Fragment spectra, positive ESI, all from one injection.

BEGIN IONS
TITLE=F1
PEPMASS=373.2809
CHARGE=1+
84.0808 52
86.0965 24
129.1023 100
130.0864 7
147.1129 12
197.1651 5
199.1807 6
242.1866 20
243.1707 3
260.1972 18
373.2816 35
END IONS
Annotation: Tentatively Lys-Ile-Leu, CCC(C)C(NC(=O)C(N)CCCCN)C(=O)NC(CC(C)C)C(=O)O or a related isomer (C18H36N4O4, [M+H]+). Likely class: Polypeptides. Eluted at 5.0 min.
Peaks: 373.2816: C18H37N4O4+ precursor | 260.1972: C12H26N3O3+ | 242.1866: C12H24N3O2+ | 199.1807: C11H23N2O+ | 197.1651: C11H21N2O+ | 147.1129: C6H15N2O2+ | 130.0864: C6H12NO2+ | 129.1023: C6H13N2O+ | 86.0965: C5H12N+ | 84.0808: C5H10N+

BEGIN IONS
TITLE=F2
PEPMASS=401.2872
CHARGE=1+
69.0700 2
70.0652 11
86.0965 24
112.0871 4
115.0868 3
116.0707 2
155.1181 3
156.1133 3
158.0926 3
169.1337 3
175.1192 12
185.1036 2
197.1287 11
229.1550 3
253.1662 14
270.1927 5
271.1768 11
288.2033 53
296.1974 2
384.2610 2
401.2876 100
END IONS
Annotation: Tentatively Ile-Arg-Leu, CCC(C)C(N)C(=O)NC(CCCN=C(N)N)C(=O)NC(CC(C)C)C(=O)O or a related isomer (C18H36N6O4, [M+H]+). Likely class: Polypeptides. Eluted at 5.1 min.
Peaks: 401.2876: C18H37N6O4+ precursor | 384.2610: C18H34N5O4+ | 288.2033: C12H26N5O3+ | 271.1768: C12H23N4O3+ | 270.1927: C12H24N5O2+ | 253.1662: C12H21N4O2+ | 229.1550: C11H21N2O3+ | 197.1287: C10H17N2O2+ | 185.1036: C7H13N4O2+ | 175.1192: C6H15N4O2+ | 169.1337: C9H17N2O+ | 158.0926: C6H12N3O2+ | 156.1133: C7H14N3O+ | 155.1181: C8H15N2O+ | 116.0707: C5H10NO2+ | 115.0868: C5H11N2O+ | 112.0871: C5H10N3+ | 86.0965: C5H12N+ | 70.0652: C4H8N+

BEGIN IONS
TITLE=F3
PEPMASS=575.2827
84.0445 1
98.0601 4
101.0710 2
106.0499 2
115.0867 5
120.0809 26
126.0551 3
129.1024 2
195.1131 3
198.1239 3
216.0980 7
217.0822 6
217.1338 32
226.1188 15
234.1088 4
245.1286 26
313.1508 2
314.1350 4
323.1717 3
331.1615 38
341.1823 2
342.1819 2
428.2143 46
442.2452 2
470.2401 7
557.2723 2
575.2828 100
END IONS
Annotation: Likely NC(=O)CCC(NC(=O)C1CCCN1C(=O)C1CCCN1C(=O)C(N)Cc1ccccc1)C(=O)NC(CO)C(=O)O or a close isomer (C27H38N6O8, [M+H]+). Likely class: Polypeptides. Eluted at 5.1 min.
Ranked candidates for C27H38N6O8 [M+H]+: NC(=O)CCC(NC(=O)C1CCCN1C(=O)C1CCCN1C(=O)C(N)Cc1ccccc1)C(=O)NC(CO)C(=O)O (0.78) | none of these (0.22)
Peaks: 575.2828: C27H39N6O8+ precursor | 557.2723: C27H37N6O7+ | 470.2401: C24H32N5O5+ | 428.2143: C18H30N5O7+ | 342.1819: C19H24N3O3+ | 331.1615: C13H23N4O6+ | 323.1717: C15H23N4O4+ | 314.1350: C13H20N3O6+ | 313.1508: C13H21N4O5+ | 245.1286: C14H17N2O2+ | 234.1088: C8H16N3O5+ | 226.1188: C10H16N3O3+ | 217.1338: C13H17N2O+ | 216.0980: C8H14N3O4+ | 198.1239: C9H16N3O2+ | 195.1131: C10H15N2O2+ | 126.0551: C6H8NO2+ | 120.0809: C8H10N+ | 115.0867: C5H11N2O+ | 101.0710: C4H9N2O+ | 98.0601: C5H8NO+

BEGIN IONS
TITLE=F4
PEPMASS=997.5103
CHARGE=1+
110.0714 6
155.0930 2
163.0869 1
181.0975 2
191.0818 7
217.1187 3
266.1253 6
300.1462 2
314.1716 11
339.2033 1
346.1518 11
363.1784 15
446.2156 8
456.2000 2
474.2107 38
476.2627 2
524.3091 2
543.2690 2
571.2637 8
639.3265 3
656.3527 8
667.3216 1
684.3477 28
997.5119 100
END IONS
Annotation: Ion C46H69N12O13+, likely [M+H]+ of C46H68N12O13; structure open. Eluted at 5.1 min.
Ranked candidates for C46H68N12O13 [M+H]+: CC(C)CC(NC(=O)C1CCCN1C(=O)C(CCC(N)=O)NC(=O)C(Cc1cnc[nH]1)NC(=O)C1CCCN1C(=O)C1CCC(=O)N1)C(=O)N1CCCC1C(=O)N1CCCC1C(=O)NC(C(=O)O)C(C)O (in silico) (0.08) | CCC(C)C(NC(=O)C1CCCN1C(=O)C(CCC(N)=O)NC(=O)C(Cc1cnc[nH]1)NC(=O)C1CCCN1C(=O)C1CCC(=O)N1)C(=O)N1CCCC1C(=O)N1CCCC1C(=O)NC(C(=O)O)C(C)O (in silico) (0.03) | none of these (0.89)
Peaks: 997.5119: C46H69N12O13+ precursor | 300.1462: C15H18N5O2+ | 266.1253: C11H16N5O3+ | 191.0818: C10H11N2O2+ | 181.0975: C9H13N2O2+ | 155.0930: C6H11N4O+ | 110.0714: C5H8N3+

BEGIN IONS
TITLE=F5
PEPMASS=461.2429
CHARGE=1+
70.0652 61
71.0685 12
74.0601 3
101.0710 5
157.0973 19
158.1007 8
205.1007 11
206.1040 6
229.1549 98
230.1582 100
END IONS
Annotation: The ion is C20H37N4O6S+. Likely class: Carboxylic acids and derivatives. Eluted at 5.1 min.
Peaks: 229.1549: C11H21N2O3+ | 157.0973: C7H13N2O2+ | 101.0710: C4H9N2O+ | 70.0652: C4H8N+

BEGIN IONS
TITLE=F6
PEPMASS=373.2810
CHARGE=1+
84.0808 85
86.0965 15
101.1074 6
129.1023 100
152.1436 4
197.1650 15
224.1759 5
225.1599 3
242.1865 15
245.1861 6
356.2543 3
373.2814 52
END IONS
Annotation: Tentatively Leu-Lys-Leu, CC(C)CC(N)C(=O)NC(CCCCN)C(=O)NC(CC(C)C)C(=O)O or a related isomer (C18H36N4O4, [M+H]+). Likely class: Polypeptides. Eluted at 5.1 min.
Peaks: 373.2814: C18H37N4O4+ precursor | 245.1861: C12H25N2O3+ | 242.1865: C12H24N3O2+ | 224.1759: C12H22N3O+ | 197.1650: C11H21N2O+ | 129.1023: C6H13N2O+ | 101.1074: C5H13N2+ | 86.0965: C5H12N+ | 84.0808: C5H10N+

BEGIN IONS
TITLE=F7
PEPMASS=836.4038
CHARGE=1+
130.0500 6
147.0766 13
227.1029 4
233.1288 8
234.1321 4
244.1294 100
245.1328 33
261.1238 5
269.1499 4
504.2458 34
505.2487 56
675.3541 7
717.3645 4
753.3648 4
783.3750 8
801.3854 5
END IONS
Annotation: By mass alone: 147.0766 C5H11N2O3+, 130.0500 C5H8NO3+. No formula scored well. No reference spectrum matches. Eluted at 5.1 min.

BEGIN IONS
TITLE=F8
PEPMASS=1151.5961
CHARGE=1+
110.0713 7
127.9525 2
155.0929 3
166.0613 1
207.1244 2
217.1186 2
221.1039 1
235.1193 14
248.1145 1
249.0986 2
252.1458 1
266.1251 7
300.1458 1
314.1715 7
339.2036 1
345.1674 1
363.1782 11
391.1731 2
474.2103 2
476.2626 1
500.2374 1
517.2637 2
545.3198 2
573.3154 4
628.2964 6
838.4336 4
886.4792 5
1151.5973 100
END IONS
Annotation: By mass alone: 155.0929 C6H11N4O+, 110.0713 C5H8N3+. Possible markers: 110.0713 (histidine immonium). No formula scored well. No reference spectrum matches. Eluted at 5.1 min.

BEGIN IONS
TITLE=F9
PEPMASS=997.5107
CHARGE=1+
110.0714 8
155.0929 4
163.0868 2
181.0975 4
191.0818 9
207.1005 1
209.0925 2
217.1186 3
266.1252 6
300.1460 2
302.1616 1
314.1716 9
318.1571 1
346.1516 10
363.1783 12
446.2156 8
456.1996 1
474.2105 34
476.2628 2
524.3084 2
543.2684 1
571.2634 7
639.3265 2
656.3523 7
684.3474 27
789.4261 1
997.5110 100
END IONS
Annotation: Ion C46H69N12O13+, likely [M+H]+ of C46H68N12O13; structure open. Eluted at 5.1 min.
Ranked candidates for C46H68N12O13 [M+H]+: CC(C)CC(NC(=O)C1CCCN1C(=O)C(CCC(N)=O)NC(=O)C(Cc1cnc[nH]1)NC(=O)C1CCCN1C(=O)C1CCC(=O)N1)C(=O)N1CCCC1C(=O)N1CCCC1C(=O)NC(C(=O)O)C(C)O (in silico) (0.08) | CCC(C)C(NC(=O)C1CCCN1C(=O)C(CCC(N)=O)NC(=O)C(Cc1cnc[nH]1)NC(=O)C1CCCN1C(=O)C1CCC(=O)N1)C(=O)N1CCCC1C(=O)N1CCCC1C(=O)NC(C(=O)O)C(C)O (in silico) (0.03) | none of these (0.89)
Peaks: 997.5110: C46H69N12O13+ precursor | 300.1460: C15H18N5O2+ | 266.1252: C11H16N5O3+ | 209.0925: C10H13N2O3+ | 191.0818: C10H11N2O2+ | 181.0975: C9H13N2O2+ | 163.0868: C9H11N2O+ | 155.0929: C6H11N4O+ | 110.0714: C5H8N3+

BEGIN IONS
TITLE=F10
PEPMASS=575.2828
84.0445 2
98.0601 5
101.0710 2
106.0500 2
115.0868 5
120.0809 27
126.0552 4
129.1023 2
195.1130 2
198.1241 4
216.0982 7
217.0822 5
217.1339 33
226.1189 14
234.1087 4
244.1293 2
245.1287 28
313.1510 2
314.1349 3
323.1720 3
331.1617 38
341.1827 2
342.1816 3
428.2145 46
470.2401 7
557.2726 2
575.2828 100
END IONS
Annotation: Likely NC(=O)CCC(NC(=O)C1CCCN1C(=O)C1CCCN1C(=O)C(N)Cc1ccccc1)C(=O)NC(CO)C(=O)O or a close isomer (C27H38N6O8, [M+H]+). Likely class: Polypeptides. Eluted at 5.1 min.
Ranked candidates for C27H38N6O8 [M+H]+: NC(=O)CCC(NC(=O)C1CCCN1C(=O)C1CCCN1C(=O)C(N)Cc1ccccc1)C(=O)NC(CO)C(=O)O (0.78) | none of these (0.22)
Peaks: 575.2828: C27H39N6O8+ precursor | 557.2726: C27H37N6O7+ | 470.2401: C24H32N5O5+ | 428.2145: C18H30N5O7+ | 342.1816: C19H24N3O3+ | 331.1617: C13H23N4O6+ | 323.1720: C15H23N4O4+ | 314.1349: C13H20N3O6+ | 313.1510: C13H21N4O5+ | 245.1287: C14H17N2O2+ | 234.1087: C8H16N3O5+ | 226.1189: C10H16N3O3+ | 217.1339: C13H17N2O+ | 216.0982: C8H14N3O4+ | 198.1241: C9H16N3O2+ | 195.1130: C10H15N2O2+ | 126.0552: C6H8NO2+ | 120.0809: C8H10N+ | 115.0868: C5H11N2O+ | 101.0710: C4H9N2O+ | 98.0601: C5H8NO+ | 84.0445: C4H6NO+

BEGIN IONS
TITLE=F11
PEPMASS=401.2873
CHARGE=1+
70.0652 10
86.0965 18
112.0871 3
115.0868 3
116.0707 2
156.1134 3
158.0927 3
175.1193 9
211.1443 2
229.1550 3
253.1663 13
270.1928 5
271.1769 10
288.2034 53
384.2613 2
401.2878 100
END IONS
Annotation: Tentatively Ile-Arg-Leu, CCC(C)C(N)C(=O)NC(CCCN=C(N)N)C(=O)NC(CC(C)C)C(=O)O or a related isomer (C18H36N6O4, [M+H]+). Likely class: Polypeptides. Eluted at 5.1 min.
Peaks: 401.2878: C18H37N6O4+ precursor | 288.2034: C12H26N5O3+ | 271.1769: C12H23N4O3+ | 270.1928: C12H24N5O2+ | 253.1663: C12H21N4O2+ | 229.1550: C11H21N2O3+ | 175.1193: C6H15N4O2+ | 158.0927: C6H12N3O2+ | 156.1134: C7H14N3O+ | 115.0868: C5H11N2O+ | 112.0871: C5H10N3+ | 86.0965: C5H12N+ | 70.0652: C4H8N+

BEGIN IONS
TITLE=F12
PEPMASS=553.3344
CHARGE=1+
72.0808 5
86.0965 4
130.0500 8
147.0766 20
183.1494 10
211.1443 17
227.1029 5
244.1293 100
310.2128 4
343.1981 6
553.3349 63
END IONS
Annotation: Tentatively CC(C)CC(N)C(=O)N1CCCC1C(=O)NC(C(=O)N1CCCC1C(=O)NC(CCC(N)=O)C(=O)O)C(C)C or a related isomer (C26H44N6O7, [M+H]+). Eluted at 5.2 min.
Ranked candidates for C26H44N6O7 [M+H]+: CC(C)CC(N)C(=O)N1CCCC1C(=O)NC(C(=O)N1CCCC1C(=O)NC(CCC(N)=O)C(=O)O)C(C)C (0.53) | CCC(C)C(N)C(=O)N1CCCC1C(=O)NC(C(=O)N1CCCC1C(=O)NC(CCC(N)=O)C(=O)O)C(C)C (in silico) (0.07) | none of these (0.40)
Peaks: 553.3349: C26H45N6O7+ precursor | 343.1981: C15H27N4O5+ | 310.2128: C16H28N3O3+ | 244.1293: C10H18N3O4+ | 211.1443: C11H19N2O2+ | 183.1494: C10H19N2O+ | 147.0766: C5H11N2O3+ | 130.0500: C5H8NO3+ | 86.0965: C5H12N+ | 72.0808: C4H10N+

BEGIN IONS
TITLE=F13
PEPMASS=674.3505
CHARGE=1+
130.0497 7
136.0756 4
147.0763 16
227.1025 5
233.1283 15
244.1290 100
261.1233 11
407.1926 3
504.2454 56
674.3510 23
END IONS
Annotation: Tentatively CC(N)C(=O)NC(C(=O)N1CCCC1C(=O)NC(Cc1ccc(O)cc1)C(=O)N1CCCC1C(=O)NC(CCC(N)=O)C(=O)O)C(C)C or a related isomer (C32H47N7O9, [M+H]+). Eluted at 5.2 min.
Ranked candidates for C32H47N7O9 [M+H]+: CC(N)C(=O)NC(C(=O)N1CCCC1C(=O)NC(Cc1ccc(O)cc1)C(=O)N1CCCC1C(=O)NC(CCC(N)=O)C(=O)O)C(C)C (0.52) | none of these (0.48)
Peaks: 674.3510: C32H48N7O9+ precursor | 504.2454: C24H34N5O7+ | 261.1233: C14H17N2O3+ | 244.1290: C10H18N3O4+ | 233.1283: C13H17N2O2+ | 227.1025: C10H15N2O4+ | 147.0763: C5H11N2O3+ | 130.0497: C5H8NO3+

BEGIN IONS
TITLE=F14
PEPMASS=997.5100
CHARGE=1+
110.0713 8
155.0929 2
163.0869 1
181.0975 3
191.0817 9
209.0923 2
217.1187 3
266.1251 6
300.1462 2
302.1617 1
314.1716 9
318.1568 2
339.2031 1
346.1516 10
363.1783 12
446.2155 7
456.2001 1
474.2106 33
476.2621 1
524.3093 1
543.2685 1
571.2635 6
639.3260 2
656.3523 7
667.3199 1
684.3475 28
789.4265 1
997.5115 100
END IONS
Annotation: Ion C46H69N12O13+, likely [M+H]+ of C46H68N12O13; structure open. Eluted at 5.2 min.
Ranked candidates for C46H68N12O13 [M+H]+: CC(C)CC(NC(=O)C1CCCN1C(=O)C(CCC(N)=O)NC(=O)C(Cc1cnc[nH]1)NC(=O)C1CCCN1C(=O)C1CCC(=O)N1)C(=O)N1CCCC1C(=O)N1CCCC1C(=O)NC(C(=O)O)C(C)O (in silico) (0.08) | CCC(C)C(NC(=O)C1CCCN1C(=O)C(CCC(N)=O)NC(=O)C(Cc1cnc[nH]1)NC(=O)C1CCCN1C(=O)C1CCC(=O)N1)C(=O)N1CCCC1C(=O)N1CCCC1C(=O)NC(C(=O)O)C(C)O (in silico) (0.03) | none of these (0.89)
Peaks: 997.5115: C46H69N12O13+ precursor | 318.1568: C15H20N5O3+ | 300.1462: C15H18N5O2+ | 266.1251: C11H16N5O3+ | 209.0923: C10H13N2O3+ | 191.0817: C10H11N2O2+ | 181.0975: C9H13N2O2+ | 163.0869: C9H11N2O+ | 155.0929: C6H11N4O+ | 110.0713: C5H8N3+

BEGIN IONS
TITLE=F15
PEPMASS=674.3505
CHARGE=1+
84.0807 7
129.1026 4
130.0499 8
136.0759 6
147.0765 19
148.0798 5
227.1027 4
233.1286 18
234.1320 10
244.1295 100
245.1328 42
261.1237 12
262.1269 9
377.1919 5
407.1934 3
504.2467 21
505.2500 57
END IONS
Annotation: Tentatively CC(N)C(=O)NC(C(=O)N1CCCC1C(=O)NC(Cc1ccc(O)cc1)C(=O)N1CCCC1C(=O)NC(CCC(N)=O)C(=O)O)C(C)C or a related isomer (C32H47N7O9, [M+H]+). Eluted at 5.2 min.
Ranked candidates for C32H47N7O9 [M+H]+: CC(N)C(=O)NC(C(=O)N1CCCC1C(=O)NC(Cc1ccc(O)cc1)C(=O)N1CCCC1C(=O)NC(CCC(N)=O)C(=O)O)C(C)C (0.35) | none of these (0.65)
Peaks: 505.2500: C19H35N7O9+• | 504.2467: C26H36N2O8+• | 261.1237: C14H17N2O3+ | 233.1286: C13H17N2O2+ | 227.1027: C10H15N2O4+ | 147.0765: C5H11N2O3+ | 136.0759: C8H10NO+ | 130.0499: C5H8NO3+ | 84.0807: C5H10N+

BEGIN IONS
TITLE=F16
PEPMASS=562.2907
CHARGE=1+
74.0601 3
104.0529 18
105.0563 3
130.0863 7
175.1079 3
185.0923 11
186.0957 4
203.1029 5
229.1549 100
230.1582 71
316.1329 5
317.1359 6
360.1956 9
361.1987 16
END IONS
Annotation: Ion C24H44N5O8S+, likely [M+H]+ of C24H43N5O8S; structure open. Eluted at 5.2 min.
Peaks: 360.1956: C16H30N3O4S+ | 316.1329: C13H22N3O4S+ | 229.1549: C11H21N2O3+ | 203.1029: C8H15N2O4+ | 185.0923: C8H13N2O3+ | 130.0863: C6H12NO2+ | 104.0529: C4H10NS+

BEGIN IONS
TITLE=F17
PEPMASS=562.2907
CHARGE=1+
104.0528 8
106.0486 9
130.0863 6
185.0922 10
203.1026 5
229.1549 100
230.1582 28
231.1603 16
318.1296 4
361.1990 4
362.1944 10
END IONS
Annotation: Ion C24H44N5O8S+, likely [M+H]+ of C24H43N5O8S; structure open. Eluted at 5.2 min.
Peaks: 318.1296: C12H20N3O7+ | 229.1549: C11H21N2O3+ | 203.1026: C8H15N2O4+ | 185.0922: C8H13N2O3+ | 130.0863: C6H12NO2+ | 104.0528: C4H10NS+

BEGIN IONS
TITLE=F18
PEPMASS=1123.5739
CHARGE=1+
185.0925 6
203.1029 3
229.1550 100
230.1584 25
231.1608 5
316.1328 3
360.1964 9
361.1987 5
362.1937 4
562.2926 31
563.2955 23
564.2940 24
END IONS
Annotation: Tentative composition C48H87N10O16S2+. This scan alone may not settle the call. Eluted at 5.2 min.

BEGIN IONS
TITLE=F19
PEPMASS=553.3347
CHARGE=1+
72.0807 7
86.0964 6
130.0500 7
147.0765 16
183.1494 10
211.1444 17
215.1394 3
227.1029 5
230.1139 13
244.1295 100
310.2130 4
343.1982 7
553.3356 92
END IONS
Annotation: Tentatively CC(C)CC(N)C(=O)N1CCCC1C(=O)NC(C(=O)N1CCCC1C(=O)NC(CCC(N)=O)C(=O)O)C(C)C or a related isomer (C26H44N6O7, [M+H]+). Eluted at 5.2 min.
Ranked candidates for C26H44N6O7 [M+H]+: CC(C)CC(N)C(=O)N1CCCC1C(=O)NC(C(=O)N1CCCC1C(=O)NC(CCC(N)=O)C(=O)O)C(C)C (0.52) | CCC(C)C(N)C(=O)N1CCCC1C(=O)NC(C(=O)N1CCCC1C(=O)NC(CCC(N)=O)C(=O)O)C(C)C (in silico) (0.07) | none of these (0.41)
Peaks: 553.3356: C26H45N6O7+ precursor | 343.1982: C15H27N4O5+ | 244.1295: C10H18N3O4+ | 230.1139: C9H16N3O4+ | 211.1444: C11H19N2O2+ | 183.1494: C10H19N2O+ | 147.0765: C5H11N2O3+ | 130.0500: C5H8NO3+ | 86.0964: C5H12N+ | 72.0807: C4H10N+

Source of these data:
Instrument: Orbitrap Fusion Lumos
Preparation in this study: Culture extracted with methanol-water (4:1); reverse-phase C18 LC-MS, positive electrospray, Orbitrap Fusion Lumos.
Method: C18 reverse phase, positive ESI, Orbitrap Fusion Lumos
Material: culture
Extract: methanol-water (4:1)
Run type: medium control
Treatment: cholic acid and deoxycholic acid without GR-7
Title: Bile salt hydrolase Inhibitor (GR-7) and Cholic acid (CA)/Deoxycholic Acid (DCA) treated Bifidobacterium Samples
Keywords: Bifidobacterium, Bile Acids, GR-7
Accession: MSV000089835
